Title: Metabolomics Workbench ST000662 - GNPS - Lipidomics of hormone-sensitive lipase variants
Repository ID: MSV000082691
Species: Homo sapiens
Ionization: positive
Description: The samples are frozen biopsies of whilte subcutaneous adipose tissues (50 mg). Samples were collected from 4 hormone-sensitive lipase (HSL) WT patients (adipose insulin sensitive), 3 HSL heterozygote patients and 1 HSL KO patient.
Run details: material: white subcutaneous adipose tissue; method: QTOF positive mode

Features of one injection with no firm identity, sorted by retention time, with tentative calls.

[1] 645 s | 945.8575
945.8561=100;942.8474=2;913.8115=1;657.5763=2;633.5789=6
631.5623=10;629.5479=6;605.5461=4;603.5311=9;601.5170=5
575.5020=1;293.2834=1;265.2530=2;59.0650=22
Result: Best ion formula, uncertain: C59H113N2O6+. This ion alone may not settle the call. (p = 0.80)

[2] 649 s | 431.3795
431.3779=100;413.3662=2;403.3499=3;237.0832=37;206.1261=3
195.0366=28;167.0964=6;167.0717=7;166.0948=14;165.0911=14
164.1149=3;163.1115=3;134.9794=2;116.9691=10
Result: Best ion formula, uncertain: C29H49O2+. What was isolated is the M+2 isotope of that ion.

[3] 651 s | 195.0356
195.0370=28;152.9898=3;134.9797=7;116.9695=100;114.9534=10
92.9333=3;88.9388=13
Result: Likely inorganic or metal-containing ion. (p = 0.80)

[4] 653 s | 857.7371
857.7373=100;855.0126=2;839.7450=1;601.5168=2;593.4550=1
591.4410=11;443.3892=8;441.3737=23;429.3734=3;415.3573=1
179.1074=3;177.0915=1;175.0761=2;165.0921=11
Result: Best ion formula, uncertain: C58H97O4+. A better scan would help confirm this. (p = 0.64)

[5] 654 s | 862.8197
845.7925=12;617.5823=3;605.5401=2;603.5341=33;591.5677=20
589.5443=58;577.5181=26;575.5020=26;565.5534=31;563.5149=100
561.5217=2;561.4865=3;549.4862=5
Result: Neutral losses: NH3 to 845.7925. Assigned ions: 845.7925 C55H105O5+, 577.5181 C37H69O4+, 565.5534 C37H73O3+, 549.4862 C35H65O4+. The ion is C55H108NO5+.

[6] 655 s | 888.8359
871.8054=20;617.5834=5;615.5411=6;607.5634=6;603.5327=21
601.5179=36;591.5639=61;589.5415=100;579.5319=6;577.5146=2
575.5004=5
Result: The ion is C57H110NO5+. Class: Glycerolipids. A better scan would help confirm this. (p = 0.96)

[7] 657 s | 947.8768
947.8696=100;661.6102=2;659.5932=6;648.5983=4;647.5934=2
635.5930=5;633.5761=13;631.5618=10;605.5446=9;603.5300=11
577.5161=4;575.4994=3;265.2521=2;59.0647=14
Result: Best ion formula, uncertain: C60H116NO6+. What was isolated is the M+1 isotope of that ion.

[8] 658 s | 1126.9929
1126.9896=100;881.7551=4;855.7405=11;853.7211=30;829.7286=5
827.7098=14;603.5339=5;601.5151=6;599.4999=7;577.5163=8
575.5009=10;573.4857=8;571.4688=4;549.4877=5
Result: Fragments: 881.7551 C57H101O6+, 855.7405 C55H99O6+, 829.7286 C53H97O6+, 827.7098 C53H95O6+. Best ion formula, uncertain: C71H132NO8+. Class: Glycerolipids. (p = 0.67)

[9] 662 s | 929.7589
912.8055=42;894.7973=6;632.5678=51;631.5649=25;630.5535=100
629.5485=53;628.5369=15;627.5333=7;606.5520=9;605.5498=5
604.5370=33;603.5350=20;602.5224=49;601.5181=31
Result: Best ion formula, uncertain: C59H102NaO6+. (p = 0.59)

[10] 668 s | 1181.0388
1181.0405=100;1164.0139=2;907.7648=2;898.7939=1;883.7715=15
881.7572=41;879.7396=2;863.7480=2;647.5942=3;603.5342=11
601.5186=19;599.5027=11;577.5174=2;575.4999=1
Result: Assigned ions: 1164.0139 C75H135O8+, 883.7715 C57H103O6+, 881.7572 C57H101O6+, 879.7396 C57H99O6+, 863.7480 C57H99O5+. Best ion formula, uncertain: C75H138NO8+. Class: Glycerolipids. (p = 0.65)

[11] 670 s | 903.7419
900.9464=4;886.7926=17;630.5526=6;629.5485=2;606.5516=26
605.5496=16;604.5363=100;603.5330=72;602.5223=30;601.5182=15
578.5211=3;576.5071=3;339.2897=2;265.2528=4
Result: The ion is C57H100NaO6+. This ion alone may not settle the call.

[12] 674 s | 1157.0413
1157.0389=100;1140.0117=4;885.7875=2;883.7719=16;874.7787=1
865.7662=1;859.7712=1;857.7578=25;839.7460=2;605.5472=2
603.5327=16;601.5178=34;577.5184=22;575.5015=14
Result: Neutral losses: NH3 to 1140.0117. Peaks explained: 1140.0117 C73H135O8+, 883.7719 C57H103O6+, 857.7578 C55H101O6+. C73H138NO8+; most likely C73H134O8 as [M+NH4]+. No structure assigned.

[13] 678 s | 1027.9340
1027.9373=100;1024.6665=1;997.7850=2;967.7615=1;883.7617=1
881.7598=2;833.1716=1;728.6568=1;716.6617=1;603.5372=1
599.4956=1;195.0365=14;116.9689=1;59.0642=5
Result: Best ion formula, uncertain: C65H123N2O6+. This ion alone may not settle the call.

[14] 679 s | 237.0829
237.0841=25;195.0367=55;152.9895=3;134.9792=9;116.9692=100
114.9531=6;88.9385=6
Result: Reads as calcium adduct ion (CaC8H21O3S+). (p = 0.93)

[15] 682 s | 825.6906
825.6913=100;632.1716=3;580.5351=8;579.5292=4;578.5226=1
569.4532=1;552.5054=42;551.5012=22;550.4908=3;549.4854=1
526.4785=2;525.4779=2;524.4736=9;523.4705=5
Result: Best ion formula, uncertain: C51H94NaO6+. This ion alone may not settle the call.

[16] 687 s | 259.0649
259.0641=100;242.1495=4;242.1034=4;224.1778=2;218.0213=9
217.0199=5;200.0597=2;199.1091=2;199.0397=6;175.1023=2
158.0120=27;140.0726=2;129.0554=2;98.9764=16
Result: Reads as iron adduct ion (FeC13H17NO+). (p = 0.67)

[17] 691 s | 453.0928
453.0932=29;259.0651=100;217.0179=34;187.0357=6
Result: Candidate ion formulas, none certain: C17H22N2NaO9S+, score 0.08.

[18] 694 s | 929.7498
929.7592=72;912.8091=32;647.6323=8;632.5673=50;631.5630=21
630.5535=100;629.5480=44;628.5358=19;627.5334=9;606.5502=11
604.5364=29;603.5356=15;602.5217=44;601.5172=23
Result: Best ion formula, uncertain: C59H102NaO6+. (p = 0.59)

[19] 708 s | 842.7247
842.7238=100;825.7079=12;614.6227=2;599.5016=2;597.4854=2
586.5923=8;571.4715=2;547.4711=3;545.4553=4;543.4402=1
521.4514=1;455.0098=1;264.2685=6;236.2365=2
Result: Peaks explained: 614.6227 C42H80NO+, 586.5923 C40H76NO+, 547.4711 C35H63O4+, 545.4553 C35H61O4+, 264.2685 C18H34N+, 236.2365 C16H30N+. The ion is C53H96NO6+. Class: Glycerolipids. (p = 1.00)

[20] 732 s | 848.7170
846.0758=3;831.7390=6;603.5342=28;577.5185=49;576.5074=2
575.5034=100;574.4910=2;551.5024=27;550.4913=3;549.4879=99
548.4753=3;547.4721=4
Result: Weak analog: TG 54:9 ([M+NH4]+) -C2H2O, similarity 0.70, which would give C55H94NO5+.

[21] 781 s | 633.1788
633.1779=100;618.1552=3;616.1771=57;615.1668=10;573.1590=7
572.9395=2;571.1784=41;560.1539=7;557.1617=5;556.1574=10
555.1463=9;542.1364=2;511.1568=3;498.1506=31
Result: Neutral losses: H2O to 615.1668, C2H4O2 to 573.1590.

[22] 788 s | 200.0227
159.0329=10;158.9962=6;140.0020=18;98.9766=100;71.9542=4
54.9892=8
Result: Reads as calcium adduct ion (CaC6H10NO4+). (p = 0.80)

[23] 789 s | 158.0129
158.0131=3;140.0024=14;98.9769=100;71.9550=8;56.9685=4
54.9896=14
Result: Likely inorganic or metal-containing ion. (p = 0.80)

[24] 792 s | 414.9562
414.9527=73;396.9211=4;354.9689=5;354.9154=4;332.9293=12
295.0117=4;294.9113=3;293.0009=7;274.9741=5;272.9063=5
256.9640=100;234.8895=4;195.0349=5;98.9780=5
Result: Likely inorganic or metal-containing ion. (p = 0.80)

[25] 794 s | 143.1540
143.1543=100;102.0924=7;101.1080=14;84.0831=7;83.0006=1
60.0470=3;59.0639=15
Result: Neutral losses: C3H6 to 101.1080. Best ion formula, uncertain: C8H19N2+. The call may need more than this one scan.

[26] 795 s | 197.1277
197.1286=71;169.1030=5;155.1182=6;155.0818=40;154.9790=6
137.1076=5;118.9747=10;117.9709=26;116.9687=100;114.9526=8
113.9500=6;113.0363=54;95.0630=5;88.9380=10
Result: Neutral losses: C3H6 to 155.0818. Best ion formula, uncertain: C10H17N2O2+. This ion alone may not settle the call.

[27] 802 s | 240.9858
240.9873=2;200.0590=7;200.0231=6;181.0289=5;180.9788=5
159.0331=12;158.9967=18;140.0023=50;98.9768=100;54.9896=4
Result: Likely metal adduct ion. (p = 0.51)

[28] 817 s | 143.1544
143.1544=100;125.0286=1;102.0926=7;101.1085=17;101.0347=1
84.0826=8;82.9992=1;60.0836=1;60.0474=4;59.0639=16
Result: Neutral losses: C3H6 to 101.1085. Best ion formula, uncertain: C8H19N2+. The call may need more than this one scan.

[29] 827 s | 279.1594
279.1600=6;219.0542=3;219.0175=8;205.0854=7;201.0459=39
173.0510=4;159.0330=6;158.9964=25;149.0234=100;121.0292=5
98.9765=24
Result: Reads as calcium adduct ion (CaC10H27N2O4+). (p = 0.73)
